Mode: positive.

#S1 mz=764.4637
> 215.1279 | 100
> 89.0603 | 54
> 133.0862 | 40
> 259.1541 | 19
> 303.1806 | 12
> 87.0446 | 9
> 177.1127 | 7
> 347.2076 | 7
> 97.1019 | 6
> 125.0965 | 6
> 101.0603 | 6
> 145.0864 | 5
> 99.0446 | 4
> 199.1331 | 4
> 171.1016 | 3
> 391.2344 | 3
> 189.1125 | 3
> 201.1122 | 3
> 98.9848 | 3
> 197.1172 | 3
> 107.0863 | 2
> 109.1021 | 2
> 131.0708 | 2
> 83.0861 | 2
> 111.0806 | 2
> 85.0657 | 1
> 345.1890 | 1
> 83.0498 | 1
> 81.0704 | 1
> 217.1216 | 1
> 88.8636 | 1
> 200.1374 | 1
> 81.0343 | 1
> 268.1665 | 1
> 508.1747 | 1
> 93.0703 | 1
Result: C34H70NO17+; most likely C34H66O17 as [M+NH4]+. No structure assigned. Confidence 0.83. It comes off at 6.6 min.

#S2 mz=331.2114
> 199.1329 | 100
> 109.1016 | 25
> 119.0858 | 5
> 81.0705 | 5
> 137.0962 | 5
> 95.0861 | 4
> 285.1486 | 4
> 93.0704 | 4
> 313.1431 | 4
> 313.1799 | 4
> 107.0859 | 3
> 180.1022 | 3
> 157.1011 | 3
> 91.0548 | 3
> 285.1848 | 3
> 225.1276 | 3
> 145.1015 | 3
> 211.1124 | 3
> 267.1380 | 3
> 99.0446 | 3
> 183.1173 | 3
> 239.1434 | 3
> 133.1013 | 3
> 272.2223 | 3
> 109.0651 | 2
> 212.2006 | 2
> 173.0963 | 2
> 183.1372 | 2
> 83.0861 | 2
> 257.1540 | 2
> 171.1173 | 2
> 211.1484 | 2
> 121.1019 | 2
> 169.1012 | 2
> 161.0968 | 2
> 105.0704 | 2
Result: Tentative formulas, best first: C17H31O6+ 0.67. Top candidate: [M+H]+ of C17H30O6. Assuming C17H31O6+: fragment formulas: 199.1329 C11H19O3+, 137.0962 C9H13O+, 119.0858 C9H11+, 109.1016 C8H13+, 95.0861 C7H11+, 81.0705 C6H9+. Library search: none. It comes off at 6.7 min.

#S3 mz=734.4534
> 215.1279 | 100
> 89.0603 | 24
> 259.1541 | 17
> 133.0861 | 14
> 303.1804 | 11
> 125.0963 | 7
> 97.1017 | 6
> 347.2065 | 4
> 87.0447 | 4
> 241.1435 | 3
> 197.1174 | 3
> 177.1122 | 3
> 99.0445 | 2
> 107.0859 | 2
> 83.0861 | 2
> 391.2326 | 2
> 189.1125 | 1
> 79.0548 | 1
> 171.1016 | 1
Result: C33H68NO16+; most likely C33H64O16 as [M+NH4]+. No structure assigned. Confidence 0.87. It comes off at 6.8 min.

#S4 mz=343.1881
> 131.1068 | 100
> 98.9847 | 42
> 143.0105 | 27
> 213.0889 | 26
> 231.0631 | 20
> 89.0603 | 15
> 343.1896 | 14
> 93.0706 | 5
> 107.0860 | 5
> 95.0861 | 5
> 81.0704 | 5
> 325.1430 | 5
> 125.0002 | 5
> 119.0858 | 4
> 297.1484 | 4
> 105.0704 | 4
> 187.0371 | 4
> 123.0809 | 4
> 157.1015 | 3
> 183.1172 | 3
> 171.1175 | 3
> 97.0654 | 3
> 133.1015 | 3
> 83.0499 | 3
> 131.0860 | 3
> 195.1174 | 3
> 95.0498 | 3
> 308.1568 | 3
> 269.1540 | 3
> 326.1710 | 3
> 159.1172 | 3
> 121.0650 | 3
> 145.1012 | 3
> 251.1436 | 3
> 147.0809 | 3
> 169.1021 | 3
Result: Small ions: 131.1068 C7H15O2+, 89.0603 C4H9O2+. Tentative formulas, best first: C14H32O7P+ 0.22; C19H28NaO4+ 0.19. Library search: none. It comes off at 6.9 min.

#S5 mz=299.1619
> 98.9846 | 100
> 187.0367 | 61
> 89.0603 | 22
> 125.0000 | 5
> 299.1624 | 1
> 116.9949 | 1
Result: Best ion formula, uncertain: C17H24NaO3+. Possibly formed in the source. Confidence 0.61. It comes off at 6.9 min.

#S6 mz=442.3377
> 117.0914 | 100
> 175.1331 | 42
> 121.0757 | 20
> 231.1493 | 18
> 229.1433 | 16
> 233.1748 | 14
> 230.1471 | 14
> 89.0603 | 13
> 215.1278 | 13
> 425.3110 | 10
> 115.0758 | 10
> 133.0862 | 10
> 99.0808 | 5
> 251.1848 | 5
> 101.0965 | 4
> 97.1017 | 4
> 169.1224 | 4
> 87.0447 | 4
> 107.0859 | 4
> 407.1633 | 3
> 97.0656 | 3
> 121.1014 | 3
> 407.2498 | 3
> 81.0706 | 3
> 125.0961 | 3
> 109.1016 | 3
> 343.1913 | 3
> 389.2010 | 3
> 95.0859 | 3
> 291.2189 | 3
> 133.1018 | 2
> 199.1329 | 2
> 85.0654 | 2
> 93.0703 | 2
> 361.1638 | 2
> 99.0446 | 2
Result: Tentatively PPG (7), CC(O)COC(C)COC(C)COC(C)COC(C)COC(C)COC(C)CO (C21H44O8, [M+NH4]+). Class: Organooxygen compounds. Confidence 0.70. It comes off at 6.9 min.
Ranked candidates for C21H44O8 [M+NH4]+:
  PPG (7), CC(O)COC(C)COC(C)COC(C)COC(C)COC(C)COC(C)CO (0.70)
  CC(O)COCC(C)OCC(C)OCC(C)OCC(C)OCC(C)OCC(C)O (0.04)
  not listed (0.26)

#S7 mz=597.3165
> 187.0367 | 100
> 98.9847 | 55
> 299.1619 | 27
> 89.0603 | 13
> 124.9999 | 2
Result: Small ions: 89.0603 C4H9O2+. Tentative formulas, best first: C29H51NaO9P+ 0.24. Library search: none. It comes off at 7.0 min.

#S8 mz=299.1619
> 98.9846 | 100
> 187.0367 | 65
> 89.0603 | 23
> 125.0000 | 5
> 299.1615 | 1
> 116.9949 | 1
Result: Small ions: 89.0603 C4H9O2+. Commonly read as 89.0603 (polyethylene glycol unit), though other structures fit. Tentative formulas, best first: C12H28O6P+ 0.45. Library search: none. It comes off at 7.1 min.

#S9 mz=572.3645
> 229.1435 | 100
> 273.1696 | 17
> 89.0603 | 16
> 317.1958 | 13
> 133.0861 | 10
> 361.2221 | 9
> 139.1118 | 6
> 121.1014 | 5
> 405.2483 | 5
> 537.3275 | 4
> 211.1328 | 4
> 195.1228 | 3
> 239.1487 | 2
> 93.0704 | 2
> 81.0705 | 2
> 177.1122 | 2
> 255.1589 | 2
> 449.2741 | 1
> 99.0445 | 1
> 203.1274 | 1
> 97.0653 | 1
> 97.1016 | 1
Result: Tentatively O=C(CCCCCCCCC(=O)OCCOCCOCCOCCO)OCCOCCOCCOCCO (C26H50O12, [M+NH4]+). Confidence 0.67. It comes off at 7.1 min.
Ranked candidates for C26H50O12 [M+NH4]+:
  O=C(CCCCCCCCC(=O)OCCOCCOCCOCCO)OCCOCCOCCOCCO (0.67)
  not listed (0.33)

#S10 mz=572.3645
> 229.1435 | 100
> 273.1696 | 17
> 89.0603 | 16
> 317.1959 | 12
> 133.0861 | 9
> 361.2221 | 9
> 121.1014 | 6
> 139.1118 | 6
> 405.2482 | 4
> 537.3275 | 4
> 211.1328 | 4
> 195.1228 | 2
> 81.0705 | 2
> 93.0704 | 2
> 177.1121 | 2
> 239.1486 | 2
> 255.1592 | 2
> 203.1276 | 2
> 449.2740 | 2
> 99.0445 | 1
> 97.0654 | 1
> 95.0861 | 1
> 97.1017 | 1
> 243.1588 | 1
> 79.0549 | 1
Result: Assigned ions: 273.1696 C14H25O5+, 229.1435 C12H21O4+. Tentatively O=C(CCCCCCCCC(=O)OCCOCCOCCOCCO)OCCOCCOCCOCCO (C26H50O12, [M+NH4]+). Confidence 0.67. It comes off at 7.2 min.
Ranked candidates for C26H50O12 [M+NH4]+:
  O=C(CCCCCCCCC(=O)OCCOCCOCCOCCO)OCCOCCOCCOCCO (0.67)
  not listed (0.33)

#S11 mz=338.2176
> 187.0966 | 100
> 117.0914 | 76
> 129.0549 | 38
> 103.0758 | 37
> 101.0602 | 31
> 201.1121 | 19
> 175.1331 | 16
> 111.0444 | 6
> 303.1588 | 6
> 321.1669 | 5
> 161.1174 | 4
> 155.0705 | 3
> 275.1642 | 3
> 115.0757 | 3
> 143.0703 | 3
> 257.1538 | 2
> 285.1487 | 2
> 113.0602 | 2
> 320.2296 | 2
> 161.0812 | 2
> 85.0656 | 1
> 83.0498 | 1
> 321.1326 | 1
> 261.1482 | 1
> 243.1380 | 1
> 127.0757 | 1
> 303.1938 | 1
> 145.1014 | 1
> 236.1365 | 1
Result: Main product ions: 129.0549 C6H9O3+, 117.0914 C6H13O2+. C15H32NO7+; most likely C15H28O7 as [M+NH4]+. No structure assigned. Confidence 0.92. It comes off at 7.3 min.

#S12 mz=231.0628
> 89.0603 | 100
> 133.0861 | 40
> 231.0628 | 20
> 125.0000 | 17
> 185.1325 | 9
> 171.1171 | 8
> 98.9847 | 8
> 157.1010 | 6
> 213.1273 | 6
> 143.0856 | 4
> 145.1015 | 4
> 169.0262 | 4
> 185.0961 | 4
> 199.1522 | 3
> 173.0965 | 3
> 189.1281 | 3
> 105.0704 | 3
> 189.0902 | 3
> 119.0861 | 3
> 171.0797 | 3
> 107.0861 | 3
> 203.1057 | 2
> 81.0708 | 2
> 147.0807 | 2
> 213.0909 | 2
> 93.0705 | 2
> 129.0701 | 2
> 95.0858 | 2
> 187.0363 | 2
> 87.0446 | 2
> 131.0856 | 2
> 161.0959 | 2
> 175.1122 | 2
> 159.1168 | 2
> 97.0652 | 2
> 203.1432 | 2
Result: Tentatively 2-[2-(2-hydroxyethoxy)ethoxy]ethyl dihydrogen phosphate, O=P(O)(O)OCCOCCOCCO or a related isomer (C6H15O7P, [M+H]+). Class: Organic phosphoric acids and derivatives. Confidence 0.50. It comes off at 7.4 min.
Ranked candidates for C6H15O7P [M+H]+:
  2-[2-(2-hydroxyethoxy)ethoxy]ethyl dihydrogen phosphate, O=P(O)(O)OCCOCCOCCO (0.29)
  not listed (0.71)

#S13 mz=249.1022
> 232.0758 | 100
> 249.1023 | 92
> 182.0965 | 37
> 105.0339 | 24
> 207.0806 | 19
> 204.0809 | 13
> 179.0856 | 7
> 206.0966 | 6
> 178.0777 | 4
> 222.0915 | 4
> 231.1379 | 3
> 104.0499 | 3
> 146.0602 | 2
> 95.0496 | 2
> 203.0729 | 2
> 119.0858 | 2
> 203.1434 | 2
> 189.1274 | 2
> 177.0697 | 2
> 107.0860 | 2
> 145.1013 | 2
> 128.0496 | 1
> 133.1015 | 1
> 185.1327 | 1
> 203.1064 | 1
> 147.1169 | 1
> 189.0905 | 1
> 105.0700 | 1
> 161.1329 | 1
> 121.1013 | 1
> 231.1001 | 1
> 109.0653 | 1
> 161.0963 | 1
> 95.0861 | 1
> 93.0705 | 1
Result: Mass differences fit NH3 to 232.0758, CH3NO to 204.0809. Tentatively 2-cyano-3,3-diphenylprop-2-enamide, N#CC(C(N)=O)=C(c1ccccc1)c1ccccc1 (C16H12N2O, [M+H]+). Confidence 0.52. It comes off at 7.4 min.
Ranked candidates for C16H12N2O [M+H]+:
  2-cyano-3,3-diphenylprop-2-enamide, N#CC(C(N)=O)=C(c1ccccc1)c1ccccc1 (0.52)
  5-imino-3,4-diphenylpyrrol-2-one, N=C1NC(=O)C(c2ccccc2)=C1c1ccccc1 (0.03)
  not listed (0.45)

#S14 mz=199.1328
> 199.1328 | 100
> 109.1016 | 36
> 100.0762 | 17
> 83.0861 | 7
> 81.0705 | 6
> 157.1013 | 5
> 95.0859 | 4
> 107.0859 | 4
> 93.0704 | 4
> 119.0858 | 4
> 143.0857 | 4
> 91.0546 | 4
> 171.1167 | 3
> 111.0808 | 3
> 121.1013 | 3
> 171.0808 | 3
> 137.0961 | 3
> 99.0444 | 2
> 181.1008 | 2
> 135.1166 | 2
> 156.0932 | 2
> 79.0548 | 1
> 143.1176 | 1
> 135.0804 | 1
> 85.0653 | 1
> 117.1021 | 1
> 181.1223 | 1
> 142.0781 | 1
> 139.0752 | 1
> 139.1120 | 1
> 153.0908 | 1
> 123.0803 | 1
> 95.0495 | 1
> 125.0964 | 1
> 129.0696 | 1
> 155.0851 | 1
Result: Fragments: 109.1016 C8H13+, 83.0861 C6H11+. C11H19O3+; most likely C11H18O3 as [M+H]+. No structure assigned. Confidence 0.89. It comes off at 7.5 min.

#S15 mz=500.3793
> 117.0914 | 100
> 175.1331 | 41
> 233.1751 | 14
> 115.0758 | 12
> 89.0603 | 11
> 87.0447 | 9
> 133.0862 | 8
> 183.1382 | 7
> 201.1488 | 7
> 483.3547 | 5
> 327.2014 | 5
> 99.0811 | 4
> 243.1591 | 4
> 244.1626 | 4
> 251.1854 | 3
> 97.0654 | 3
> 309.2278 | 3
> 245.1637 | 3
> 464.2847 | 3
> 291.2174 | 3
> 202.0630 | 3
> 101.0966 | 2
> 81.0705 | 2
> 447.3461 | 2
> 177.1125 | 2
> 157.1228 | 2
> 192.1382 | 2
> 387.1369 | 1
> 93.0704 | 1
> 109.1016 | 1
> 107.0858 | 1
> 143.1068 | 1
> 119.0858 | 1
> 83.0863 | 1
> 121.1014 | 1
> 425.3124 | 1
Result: Main product ions: 175.1331 C9H19O3+, 117.0914 C6H13O2+. Likely PPG (8), CC(O)COC(C)COC(C)COC(C)COC(C)COC(C)COC(C)COC(C)CO (C24H50O9, [M+NH4]+). Class: Organooxygen compounds. Confidence 0.74. It comes off at 7.6 min.
Ranked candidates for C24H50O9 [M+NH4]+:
  PPG (8), CC(O)COC(C)COC(C)COC(C)COC(C)COC(C)COC(C)COC(C)CO (0.74)
  OCCCOCCCOCCCOCCCOCCCOCCCOCCCOCCCO (0.05)
  CC(O)COC(C)COC(C)COC(C)COCC(C)OCC(C)OCC(C)OCC(C)O (0.04)
  not listed (0.17)

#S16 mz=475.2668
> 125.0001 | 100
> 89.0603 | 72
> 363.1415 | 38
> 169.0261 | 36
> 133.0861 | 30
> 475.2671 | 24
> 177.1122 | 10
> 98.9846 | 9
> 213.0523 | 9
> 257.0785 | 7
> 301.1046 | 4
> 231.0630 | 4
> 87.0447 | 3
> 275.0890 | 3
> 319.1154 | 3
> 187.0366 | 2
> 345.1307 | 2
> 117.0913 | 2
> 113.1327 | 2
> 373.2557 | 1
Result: Tentative formulas, best first: C25H40NaO7+ 0.59. Top candidate: [M+Na]+ of C25H40O7. Assuming C25H40NaO7+: fragments: 363.1415 C17H24NaO7+, 301.1046 C15H18NaO5+, 257.0785 C13H14NaO4+, 213.0523 C11H10NaO3+, 169.0261 C9H6NaO2+. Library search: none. It comes off at 7.9 min.

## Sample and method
Source given for the study: environmental samples
Acquired on: Q Exactive
Preparation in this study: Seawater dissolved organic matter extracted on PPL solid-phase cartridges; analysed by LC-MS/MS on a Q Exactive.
Extract: PPL solid phase extraction
Material: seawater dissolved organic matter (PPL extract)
Setting: coastal survey (MBHUI)
Study: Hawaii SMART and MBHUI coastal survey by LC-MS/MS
